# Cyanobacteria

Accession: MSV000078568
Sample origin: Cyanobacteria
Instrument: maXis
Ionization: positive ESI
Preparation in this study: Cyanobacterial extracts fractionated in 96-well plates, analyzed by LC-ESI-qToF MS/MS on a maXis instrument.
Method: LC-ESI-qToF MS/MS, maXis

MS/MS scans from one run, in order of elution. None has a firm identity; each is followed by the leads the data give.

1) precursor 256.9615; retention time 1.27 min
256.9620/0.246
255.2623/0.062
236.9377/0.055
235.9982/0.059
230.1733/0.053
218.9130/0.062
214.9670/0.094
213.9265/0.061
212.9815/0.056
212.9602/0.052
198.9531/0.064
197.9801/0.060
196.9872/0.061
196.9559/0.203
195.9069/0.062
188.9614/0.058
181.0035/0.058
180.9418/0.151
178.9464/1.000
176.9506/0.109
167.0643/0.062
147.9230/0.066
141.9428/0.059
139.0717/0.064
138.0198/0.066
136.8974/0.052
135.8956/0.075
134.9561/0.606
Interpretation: Likely inorganic or metal-containing ion. A better scan would help confirm this. Estimated probability 0.78.

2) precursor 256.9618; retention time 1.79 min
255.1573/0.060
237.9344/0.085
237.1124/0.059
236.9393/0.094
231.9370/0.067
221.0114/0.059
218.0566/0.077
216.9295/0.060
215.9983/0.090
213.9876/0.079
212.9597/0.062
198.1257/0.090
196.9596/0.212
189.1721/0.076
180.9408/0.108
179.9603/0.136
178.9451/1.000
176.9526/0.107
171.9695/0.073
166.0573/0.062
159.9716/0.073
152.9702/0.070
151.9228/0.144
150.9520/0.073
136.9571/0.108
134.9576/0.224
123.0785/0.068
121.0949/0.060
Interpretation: Likely inorganic or metal-containing ion. A better scan would help confirm this. Estimated probability 0.73.

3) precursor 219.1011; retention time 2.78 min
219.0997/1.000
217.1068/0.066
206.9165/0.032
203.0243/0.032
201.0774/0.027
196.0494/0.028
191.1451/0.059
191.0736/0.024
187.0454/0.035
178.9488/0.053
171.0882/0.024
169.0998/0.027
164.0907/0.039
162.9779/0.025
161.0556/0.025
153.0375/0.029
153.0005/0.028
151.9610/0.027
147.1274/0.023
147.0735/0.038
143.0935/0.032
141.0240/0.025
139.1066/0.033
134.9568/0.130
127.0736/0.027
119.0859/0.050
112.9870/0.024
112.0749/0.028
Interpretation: Best ion formula, uncertain: C11H16NaO3+. This ion alone may not settle the call.

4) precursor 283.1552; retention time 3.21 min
283.1544/0.106 precursor
268.1947/0.072
240.0679/0.075
224.1365/0.129
223.1317/1.000 C13H19O3+ loss of C2H4O2
221.1178/0.054 C13H17O3+ loss of C2H6O2
207.1282/0.092
206.1273/0.056
205.1207/0.226 C13H17O2+ loss of C2H6O3
204.1040/0.111
203.1062/0.328 C13H15O2+ loss of C2H8O3
187.1159/0.082
182.1244/0.071
181.1220/0.187 C11H17O2+
173.1272/0.051
171.1166/0.052 C13H15+
156.1010/0.054
149.1378/0.055
149.0599/0.270 C9H9O2+
143.0923/0.061
141.0545/0.135 C7H9O3+
139.1104/0.112 C9H15O+
139.0750/0.104 C8H11O2+
125.0956/0.225 C8H13O+
123.0163/0.056
107.0862/0.104 C8H11+
99.0481/0.060
57.9813/0.053
Interpretation: Best ion formula, uncertain: C15H23O5+. Estimated probability 0.70.

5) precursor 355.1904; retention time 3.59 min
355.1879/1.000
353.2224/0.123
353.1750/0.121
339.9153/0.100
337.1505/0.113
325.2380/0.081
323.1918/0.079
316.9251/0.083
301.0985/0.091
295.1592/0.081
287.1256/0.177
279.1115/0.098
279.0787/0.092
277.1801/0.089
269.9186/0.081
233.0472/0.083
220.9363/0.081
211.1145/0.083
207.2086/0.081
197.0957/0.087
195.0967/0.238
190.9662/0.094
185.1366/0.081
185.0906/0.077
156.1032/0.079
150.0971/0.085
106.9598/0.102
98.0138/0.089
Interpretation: Best ion formula, uncertain: C20H28NaO4+. A better scan would help confirm this.

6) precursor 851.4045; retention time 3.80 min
831.4053/0.060
806.2672/0.073
757.9978/0.062
672.2093/0.075
640.1586/0.086
547.0964/0.060
523.2979/0.063
490.2589/0.065
467.2411/0.081
440.2300/0.073
440.1924/0.073
438.1977/0.343
437.1928/1.000
413.2582/0.075
408.2161/0.063
395.2477/0.065
384.1721/0.060
383.2362/0.120
376.2823/0.075
355.1876/0.101
342.9420/0.062
328.1159/0.067
301.9211/0.060
287.0481/0.067
285.0890/0.069
285.0117/0.066 C7H9O12+
280.1205/0.063
179.1123/0.072
Interpretation: Best ion formula, uncertain: C48H60NaO12+. A better scan would help confirm this. Estimated probability 0.72.
Possible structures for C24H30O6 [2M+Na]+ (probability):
- Eplerenone, COC(=O)C1CC2=CC(=O)CCC2(C)C23OC2CC2(C)C(CCC24CCC(=O)O4)C13: 30%
- other: 70%

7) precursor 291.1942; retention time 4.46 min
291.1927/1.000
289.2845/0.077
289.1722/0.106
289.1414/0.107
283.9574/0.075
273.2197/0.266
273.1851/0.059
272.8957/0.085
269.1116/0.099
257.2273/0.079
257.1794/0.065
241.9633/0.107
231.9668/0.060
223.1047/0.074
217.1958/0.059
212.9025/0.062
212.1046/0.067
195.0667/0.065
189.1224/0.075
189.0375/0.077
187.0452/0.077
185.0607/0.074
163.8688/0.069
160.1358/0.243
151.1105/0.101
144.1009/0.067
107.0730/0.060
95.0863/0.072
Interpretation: Best ion formula, uncertain: C18H27O3+. A better scan would help confirm this.

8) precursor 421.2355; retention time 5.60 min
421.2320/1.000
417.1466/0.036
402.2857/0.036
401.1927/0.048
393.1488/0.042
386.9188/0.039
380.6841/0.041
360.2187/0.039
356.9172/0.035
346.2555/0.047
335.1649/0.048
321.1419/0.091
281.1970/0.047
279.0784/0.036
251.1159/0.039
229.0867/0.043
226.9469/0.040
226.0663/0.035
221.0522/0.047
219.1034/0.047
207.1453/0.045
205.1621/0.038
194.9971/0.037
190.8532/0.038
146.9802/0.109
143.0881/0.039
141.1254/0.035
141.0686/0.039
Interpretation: [M+Na]+ of C18H39O7P; best candidate, uncertain: Tri(butoxyethyl)phosphate, CCCCOCCOP(=O)(OCCOCCCC)OCCOCCCC.

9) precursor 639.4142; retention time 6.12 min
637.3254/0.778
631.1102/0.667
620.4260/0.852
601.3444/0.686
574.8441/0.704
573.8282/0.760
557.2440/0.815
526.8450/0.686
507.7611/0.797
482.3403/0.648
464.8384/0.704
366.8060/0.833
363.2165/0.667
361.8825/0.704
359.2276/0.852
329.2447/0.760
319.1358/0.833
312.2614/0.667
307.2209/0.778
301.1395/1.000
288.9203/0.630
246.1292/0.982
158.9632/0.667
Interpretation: Best ion formula, uncertain: C33H60NaO10+. This ion alone may not settle the call.

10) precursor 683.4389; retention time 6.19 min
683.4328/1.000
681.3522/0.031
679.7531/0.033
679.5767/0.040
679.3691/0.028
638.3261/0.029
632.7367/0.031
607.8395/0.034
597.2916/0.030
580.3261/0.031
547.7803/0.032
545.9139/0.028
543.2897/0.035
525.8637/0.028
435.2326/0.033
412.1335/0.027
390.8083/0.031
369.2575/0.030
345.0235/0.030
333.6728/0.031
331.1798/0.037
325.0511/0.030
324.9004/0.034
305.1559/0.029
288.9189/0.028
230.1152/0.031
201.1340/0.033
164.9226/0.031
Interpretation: Best ion formula, uncertain: C35H64NaO11+. This ion alone may not settle the call.

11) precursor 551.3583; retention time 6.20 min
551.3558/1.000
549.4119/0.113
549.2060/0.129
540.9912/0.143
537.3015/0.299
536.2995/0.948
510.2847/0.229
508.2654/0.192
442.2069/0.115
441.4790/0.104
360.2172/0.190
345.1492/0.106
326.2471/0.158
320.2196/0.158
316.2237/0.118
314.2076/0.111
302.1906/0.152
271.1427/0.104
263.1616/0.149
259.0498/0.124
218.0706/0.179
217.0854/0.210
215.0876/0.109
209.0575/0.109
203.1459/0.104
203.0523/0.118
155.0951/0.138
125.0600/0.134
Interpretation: Best ion formula, uncertain: C29H52NaO8+. This ion alone may not settle the call.

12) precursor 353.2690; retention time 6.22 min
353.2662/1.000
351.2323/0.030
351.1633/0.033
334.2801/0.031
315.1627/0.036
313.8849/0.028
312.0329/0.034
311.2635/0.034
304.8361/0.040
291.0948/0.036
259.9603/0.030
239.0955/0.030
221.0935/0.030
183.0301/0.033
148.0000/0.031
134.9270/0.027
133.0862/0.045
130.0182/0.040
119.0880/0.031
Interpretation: Best ion formula, uncertain: C21H37O4+. A better scan would help confirm this.

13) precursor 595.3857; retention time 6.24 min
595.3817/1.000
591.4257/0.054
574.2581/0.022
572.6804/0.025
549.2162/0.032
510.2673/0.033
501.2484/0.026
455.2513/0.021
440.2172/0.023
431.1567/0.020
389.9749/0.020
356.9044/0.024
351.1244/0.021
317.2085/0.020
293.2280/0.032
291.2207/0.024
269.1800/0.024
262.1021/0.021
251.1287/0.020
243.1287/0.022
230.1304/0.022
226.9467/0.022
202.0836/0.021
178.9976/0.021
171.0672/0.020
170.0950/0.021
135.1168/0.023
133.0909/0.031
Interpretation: Best ion formula, uncertain: C31H56NaO9+. This ion alone may not settle the call.

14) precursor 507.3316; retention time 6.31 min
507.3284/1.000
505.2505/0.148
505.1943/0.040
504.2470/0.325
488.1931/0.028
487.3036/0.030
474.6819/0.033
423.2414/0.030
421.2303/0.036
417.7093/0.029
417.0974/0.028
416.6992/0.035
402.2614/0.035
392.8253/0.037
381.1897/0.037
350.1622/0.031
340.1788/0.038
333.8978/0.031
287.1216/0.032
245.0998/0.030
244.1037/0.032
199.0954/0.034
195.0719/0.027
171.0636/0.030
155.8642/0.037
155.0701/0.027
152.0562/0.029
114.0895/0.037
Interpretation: Best ion formula, uncertain: C29H47O7+. A better scan would help confirm this.

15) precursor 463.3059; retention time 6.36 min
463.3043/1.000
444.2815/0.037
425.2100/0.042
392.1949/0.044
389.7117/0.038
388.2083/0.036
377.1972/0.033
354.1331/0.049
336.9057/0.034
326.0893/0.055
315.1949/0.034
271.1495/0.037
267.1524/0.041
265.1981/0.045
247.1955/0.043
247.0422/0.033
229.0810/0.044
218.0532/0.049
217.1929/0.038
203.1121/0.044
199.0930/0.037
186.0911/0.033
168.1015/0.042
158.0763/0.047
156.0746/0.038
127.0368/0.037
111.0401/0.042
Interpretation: Best ion formula, uncertain: C25H44NaO6+. This ion alone may not settle the call.
